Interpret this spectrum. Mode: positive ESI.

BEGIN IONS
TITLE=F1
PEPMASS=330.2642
81.0706 33
109.1002 35
132.0928 28
143.0933 22
145.0467 29
149.0974 22
155.1077 46 C9H15O2+ (loss of C9H21NO2)
158.1102 23
165.9023 31
171.1033 39
173.1221 52
174.1303 56
176.1144 32
193.1279 50
194.1211 106
194.1419 71
195.1375 25
202.1072 90 C9H16NO4+ (loss of C9H20)
211.1340 118
212.1345 225
223.1341 45
224.1420 59
227.0408 41
229.2172 37
230.1505 27
248.2127 67
259.2131 102
274.0961 40
276.2091 145
277.2160 999 C18H29O2+ (loss of 2 H2O + NH3)
284.1177 51
294.2156 734
295.2229 148
295.2490 31
312.1813 43
312.2281 233
END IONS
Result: Ion C18H36NO4+, likely [M+NH4]+ of C18H32O4; structure open. Eluted at 17.4 min.

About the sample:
Acquired on: TripleTOF 5600
Sample metadata: run type: medium control; method: TripleTOF 5600+ positive, Phenyl-Hexyl nanoLC; treatment: 5.13 M NaCl; material: culture medium
Study: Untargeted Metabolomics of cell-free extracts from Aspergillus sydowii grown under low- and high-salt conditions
Keywords: untargeted metabolomics, exometabolome, aspergillus
MassIVE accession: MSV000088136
